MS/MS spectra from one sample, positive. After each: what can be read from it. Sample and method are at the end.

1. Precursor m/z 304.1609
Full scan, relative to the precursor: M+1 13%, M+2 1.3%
112.040 24 C5H6NO2+
112.088 46
140.083 29 C6H10N3O+
158.093 46 C6H12N3O2+
175.120 100 C6H15N4O2+
182.079 23
212.236 91
270.104 25
287.135 57 C11H19N4O5+ loss of NH3
304.161 62 C11H22N5O5+ (precursor)
Ion formula probably C11H22N5O5+. Confidence 0.58. Observed at 12.4 min. Energy setting: 15.
Structure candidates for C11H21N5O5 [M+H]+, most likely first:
- 0.38 gamma-Glutamylarginine, N=C(N)NCCCC(NC(=O)CCC(N)C(=O)O)C(=O)O
- 0.62 none of these

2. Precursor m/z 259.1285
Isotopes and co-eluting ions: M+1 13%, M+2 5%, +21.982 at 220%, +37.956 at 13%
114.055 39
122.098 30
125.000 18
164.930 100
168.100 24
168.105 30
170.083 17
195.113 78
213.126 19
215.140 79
The ion is C11H19N2O5+. A better scan would help confirm this. Observed at 11.9 min. Energy setting: 15.

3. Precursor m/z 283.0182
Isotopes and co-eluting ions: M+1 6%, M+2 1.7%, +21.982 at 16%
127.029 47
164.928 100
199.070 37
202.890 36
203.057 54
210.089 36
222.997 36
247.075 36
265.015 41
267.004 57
Ion formula probably C6H13NaO9P+. Much of the strong signal is not assigned to this ion. Observed at 12.4 min. Energy setting: 15.

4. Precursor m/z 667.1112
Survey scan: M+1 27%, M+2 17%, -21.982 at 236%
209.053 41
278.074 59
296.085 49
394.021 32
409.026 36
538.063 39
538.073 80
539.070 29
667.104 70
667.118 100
Precursor loses C5H7NO3 to 538.073. No formula scored well. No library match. Observed at 12.4 min. Energy setting: 15.

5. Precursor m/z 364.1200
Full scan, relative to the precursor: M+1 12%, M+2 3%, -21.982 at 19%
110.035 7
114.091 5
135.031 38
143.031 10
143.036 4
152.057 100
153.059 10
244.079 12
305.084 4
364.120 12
The ion is C12H23NNaO10+. A better scan would help confirm this. Much of the strong signal is not assigned to this ion. Observed at 12.2 min. Energy setting: 15.

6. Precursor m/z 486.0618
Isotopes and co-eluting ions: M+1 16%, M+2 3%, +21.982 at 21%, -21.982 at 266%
119.012 4
120.966 6
158.043 6 C4H9NNaO4+
184.074 7
252.072 9
256.045 5
274.055 100
275.056 8
275.061 3
486.060 10 C14H18N5NaO11P+ (precursor)
Likely N(6)-(1,2-dicarboxyethyl)-AMP, O=C(O)CC(Nc1ncnc2c1ncn2C1OC(COP(=O)(O)O)C(O)C1O)C(=O)O (C14H18N5O11P, [M+Na]+). Likely class: Purine nucleotides. Confidence 0.78. Observed at 12.2 min. Energy setting: 15.
Structure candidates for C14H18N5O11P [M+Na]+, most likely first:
- 0.78 N(6)-(1,2-dicarboxyethyl)-AMP, O=C(O)CC(Nc1ncnc2c1ncn2C1OC(COP(=O)(O)O)C(O)C1O)C(=O)O
- 0.22 none of these

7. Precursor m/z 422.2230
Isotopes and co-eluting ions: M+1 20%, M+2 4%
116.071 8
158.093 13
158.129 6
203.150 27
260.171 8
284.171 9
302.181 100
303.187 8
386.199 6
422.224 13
By mass alone: 158.129 C7H16N3O+, 116.071 C5H10NO2+. No formula scored well. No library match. Observed at 12.2 min. Energy setting: 15.

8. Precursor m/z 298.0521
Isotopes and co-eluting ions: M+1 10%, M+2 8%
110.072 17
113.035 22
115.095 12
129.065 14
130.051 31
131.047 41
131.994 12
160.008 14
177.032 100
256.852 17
No formula scored well. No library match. Observed at 12.1 min. Energy setting: 15.

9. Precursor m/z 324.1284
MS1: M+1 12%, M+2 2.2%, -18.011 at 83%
110.060 25 C6H8NO+
112.051 100
126.055 29 C6H8NO2+
138.055 25 C7H8NO2+
144.066 26 C6H10NO3+
156.066 27 C7H10NO3+
210.076 21 C10H12NO4+
228.087 33 C10H14NO5+ loss of C2H8O4
240.086 39
288.107 33 C12H18NO7+ loss of 2 H2O
The ion is C12H22NO9+. Confidence 0.97. Observed at 11.9 min. Energy setting: 15.

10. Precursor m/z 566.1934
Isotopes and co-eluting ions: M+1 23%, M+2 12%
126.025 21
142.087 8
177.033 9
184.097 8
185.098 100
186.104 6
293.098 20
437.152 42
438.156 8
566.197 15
Precursor loses C5H7NO3 to 437.152. By mass alone: 142.087 C7H12NO2+. Candidate ion formulas, none certain: C29H32N3O7S+ 0.12. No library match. Observed at 12.0 min. Energy setting: 15.

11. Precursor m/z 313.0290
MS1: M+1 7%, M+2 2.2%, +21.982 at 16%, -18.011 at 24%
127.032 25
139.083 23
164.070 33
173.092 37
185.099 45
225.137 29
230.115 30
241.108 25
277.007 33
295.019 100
Ion formula probably C7H15NaO10P+. Much of the strong signal is not assigned to this ion. Observed at 12.1 min. Energy setting: 15.

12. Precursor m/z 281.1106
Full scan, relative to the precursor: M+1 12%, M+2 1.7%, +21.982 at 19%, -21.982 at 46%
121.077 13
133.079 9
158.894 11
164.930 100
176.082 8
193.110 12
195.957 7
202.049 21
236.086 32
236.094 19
Ion formula probably C11H18N2NaO5+. Another ion of the same compound would help confirm this. Much of the strong signal is not assigned to this ion. Observed at 11.9 min. Energy setting: 15.

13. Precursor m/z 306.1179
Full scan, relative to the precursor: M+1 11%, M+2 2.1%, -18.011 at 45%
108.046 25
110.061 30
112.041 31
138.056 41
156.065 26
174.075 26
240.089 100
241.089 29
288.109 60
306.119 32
The ion is C12H20NO8+. Observed at 12.0 min. Energy setting: 15.

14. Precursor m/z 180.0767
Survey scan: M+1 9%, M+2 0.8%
107.061 21 C6H7N2+ loss of C2H3NO2
117.046 3
119.060 9
121.065 5
133.062 7
134.071 100 C7H8N3+ loss of CH2O2
135.056 4 C7H7N2O+ loss of CH3NO
135.073 7
135.078 4
136.085 2
Ion formula probably C8H10N3O2+. This spectrum alone may not be enough to confirm it. Confidence 0.84. Observed at 12.3 min. Energy setting: 15.
Structure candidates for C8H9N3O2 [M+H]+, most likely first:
- 0.36 5,6,7,8-tetrahydropyrido[3,4-b]pyrazine-7-carboxylic acid, O=C(O)C1Cc2nccnc2CN1
- 0.64 none of these

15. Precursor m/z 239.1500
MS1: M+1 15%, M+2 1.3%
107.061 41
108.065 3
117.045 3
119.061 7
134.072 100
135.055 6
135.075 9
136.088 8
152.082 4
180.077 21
Precursor loses C3H9N to 180.077. Candidate ion formulas, none certain: C11H19N4O2+ 0.82. The first would be C11H18N4O2 as [M+H]+. Assuming C11H19N4O2+: assigned ions: 180.077 C8H10N3O2+, 152.082 C7H10N3O+, 136.088 C7H10N3+, 135.055 C7H7N2O+, 134.072 C7H8N3+, 119.061 C7H7N2+, 107.061 C6H7N2+. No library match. Observed at 12.2 min. Energy setting: 15.

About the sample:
MS platform: Waters SYNAPT G2-S
